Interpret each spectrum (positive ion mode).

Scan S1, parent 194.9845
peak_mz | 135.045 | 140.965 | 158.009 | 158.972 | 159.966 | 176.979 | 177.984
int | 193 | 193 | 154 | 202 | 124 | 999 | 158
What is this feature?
Reads as inorganic or metal-containing ion. This scan alone may not settle the call. Estimated probability 0.73. Retention 3.5 min.

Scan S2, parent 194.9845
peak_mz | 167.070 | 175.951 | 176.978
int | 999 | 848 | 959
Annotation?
Reads as inorganic or metal-containing ion. This scan alone may not settle the call. Estimated probability 0.78. Retention 5.3 min.

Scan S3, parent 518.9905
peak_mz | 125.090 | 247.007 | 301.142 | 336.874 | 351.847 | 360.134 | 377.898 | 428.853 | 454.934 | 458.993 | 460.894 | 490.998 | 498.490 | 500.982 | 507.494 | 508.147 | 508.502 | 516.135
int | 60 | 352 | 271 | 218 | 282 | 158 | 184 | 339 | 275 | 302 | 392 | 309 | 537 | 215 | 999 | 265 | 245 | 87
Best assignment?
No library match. Formula: undetermined. Mass differences fit H2O to 500.982, CO to 490.998. Retention 6.3 min.

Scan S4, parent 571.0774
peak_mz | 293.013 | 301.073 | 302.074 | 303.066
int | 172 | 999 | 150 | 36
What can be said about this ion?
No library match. Ranked ion formulas (unconfirmed): C23H23O15S+ 0.47. Retention 2.5 min.

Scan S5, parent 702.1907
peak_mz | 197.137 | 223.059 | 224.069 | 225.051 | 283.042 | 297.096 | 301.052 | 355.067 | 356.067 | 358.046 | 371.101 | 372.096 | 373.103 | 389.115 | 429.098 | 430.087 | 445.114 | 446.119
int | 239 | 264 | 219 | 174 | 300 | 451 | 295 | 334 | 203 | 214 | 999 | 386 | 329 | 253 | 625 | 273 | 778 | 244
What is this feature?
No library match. Ranked ion formulas (unconfirmed): C30H40NO14S2+ 0.08. Retention 8.6 min.

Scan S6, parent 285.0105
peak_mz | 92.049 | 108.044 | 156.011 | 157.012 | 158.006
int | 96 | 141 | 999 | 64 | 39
label | C6H6N+ | C6H6NO+ | C6H6NO2S+ | - | -
Best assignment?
Tentative composition C9H9N4O3S2+. Estimated probability 0.59. Retention 2.7 min.
Candidates for C9H8N4O3S2 [M+H]+, with the chance of each: Nc1ccc(S(=O)(=O)Nc2ncc(N=O)s2)cc1 (in silico) (0.18); none of these (0.82)

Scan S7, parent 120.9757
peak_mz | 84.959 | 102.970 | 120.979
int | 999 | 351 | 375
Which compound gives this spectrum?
Reads as inorganic or metal-containing ion. This scan alone may not settle the call. Estimated probability 0.77. Retention 3.3 min.

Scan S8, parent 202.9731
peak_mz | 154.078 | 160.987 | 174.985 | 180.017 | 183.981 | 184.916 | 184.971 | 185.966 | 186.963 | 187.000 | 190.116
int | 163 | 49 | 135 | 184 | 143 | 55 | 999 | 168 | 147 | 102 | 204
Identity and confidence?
Reads as inorganic or metal-containing ion. This scan alone may not settle the call. Estimated probability 0.73. Retention 1.3 min.

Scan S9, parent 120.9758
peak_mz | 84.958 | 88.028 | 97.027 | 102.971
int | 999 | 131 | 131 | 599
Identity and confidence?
Reads as inorganic or metal-containing ion. Estimated probability 0.80. Retention 2.4 min.

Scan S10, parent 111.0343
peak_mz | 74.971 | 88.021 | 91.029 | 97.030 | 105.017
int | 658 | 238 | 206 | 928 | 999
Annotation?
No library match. Formula: undetermined. Mass differences fit HF to 91.029. Retention 6.9 min.

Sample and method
Acquired on: maXis
Preparation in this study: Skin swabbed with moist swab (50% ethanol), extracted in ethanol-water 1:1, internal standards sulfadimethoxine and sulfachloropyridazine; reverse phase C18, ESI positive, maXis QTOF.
Method: C18 reverse phase, ESI positive, maXis
Run type: pooled QC
Study: Shiseido skin samples
Repository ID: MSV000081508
